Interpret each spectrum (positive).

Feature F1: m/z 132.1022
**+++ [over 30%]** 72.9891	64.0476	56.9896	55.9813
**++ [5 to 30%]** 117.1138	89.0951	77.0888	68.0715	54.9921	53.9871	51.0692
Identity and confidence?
Best ion formula, uncertain: C6H14NO2+. This scan alone may not settle the call. Some main peaks are unassigned, so the spectrum may be mixed. Retention time: 1.0 min.

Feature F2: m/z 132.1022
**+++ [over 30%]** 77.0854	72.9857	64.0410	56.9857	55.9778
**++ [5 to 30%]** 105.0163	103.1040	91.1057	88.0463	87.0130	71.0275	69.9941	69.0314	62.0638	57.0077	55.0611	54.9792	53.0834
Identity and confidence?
Best ion formula, uncertain: C6H14NO2+. This scan alone may not settle the call. Some main peaks are unassigned, so the spectrum may be mixed. Retention time: 1.1 min.

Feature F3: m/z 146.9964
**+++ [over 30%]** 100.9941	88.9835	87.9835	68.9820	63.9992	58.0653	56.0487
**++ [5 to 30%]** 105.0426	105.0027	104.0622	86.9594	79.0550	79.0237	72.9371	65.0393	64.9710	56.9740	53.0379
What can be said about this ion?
Reads as inorganic or metal-containing ion. This scan alone may not settle the call. Retention time: 1.1 min.

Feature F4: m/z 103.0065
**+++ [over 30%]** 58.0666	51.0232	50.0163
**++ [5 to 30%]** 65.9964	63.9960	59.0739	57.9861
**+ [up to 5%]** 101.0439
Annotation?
Neutral losses: CH3NO to 57.9861. No confident formula. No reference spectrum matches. Retention time: 1.1 min.

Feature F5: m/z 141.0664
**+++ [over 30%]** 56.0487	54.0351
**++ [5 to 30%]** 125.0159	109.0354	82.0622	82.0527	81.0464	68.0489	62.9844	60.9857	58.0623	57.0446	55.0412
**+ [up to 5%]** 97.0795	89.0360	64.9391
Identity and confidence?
C6H9N2O2+; most likely C6H8N2O2 as [M+H]+. No structure assigned. This scan alone may not settle the call. Retention time: 1.1 min.
Peak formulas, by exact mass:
- 54.0351 C3H4N+ (C3H5NO2 lost)
- 56.0487 C3H6N+ (C3H3NO2 lost)
- 68.0489 C4H6N+ (C2H3NO2 lost)
Ranked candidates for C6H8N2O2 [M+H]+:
- methyl 1-methyl-1H-pyrazole-5-carboxylate, COC(=O)c1ccnn1C, p=0.08
- 2,5-dimethylpyrazole-3-carboxylic acid, Cc1cc(C(=O)O)n(C)n1, p=0.03
- not listed, p=0.89

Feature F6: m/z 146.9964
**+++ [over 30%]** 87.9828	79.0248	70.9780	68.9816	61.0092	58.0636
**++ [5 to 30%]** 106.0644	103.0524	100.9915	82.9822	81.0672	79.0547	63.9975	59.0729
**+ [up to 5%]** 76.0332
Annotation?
Reads as inorganic or metal-containing ion. Retention time: 1.1 min.

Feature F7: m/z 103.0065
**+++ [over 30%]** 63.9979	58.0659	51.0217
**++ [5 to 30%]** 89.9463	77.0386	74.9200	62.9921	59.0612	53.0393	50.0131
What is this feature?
No confident formula. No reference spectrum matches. Retention time: 1.1 min.

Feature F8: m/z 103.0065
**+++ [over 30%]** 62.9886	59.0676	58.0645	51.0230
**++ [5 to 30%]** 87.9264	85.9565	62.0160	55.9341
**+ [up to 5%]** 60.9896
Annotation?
No confident formula. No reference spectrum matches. Retention time: 1.1 min.

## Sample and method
Study organism: Marine sponges, algae and tunicates
Preparation in this study: Ethanol extracts partitioned with n-BuOH, analysed by UPLC-QTOF-MS/MS (Agilent 6545); pure compounds run as authentic standards.
Study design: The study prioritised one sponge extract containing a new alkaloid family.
Sample metadata: material: marine sponge n-BuOH extract; extract: n-BuOH partition of EtOH extract; method: UPLC-QTOF MS/MS, Agilent 6545
Study: Marine Specimens Lab
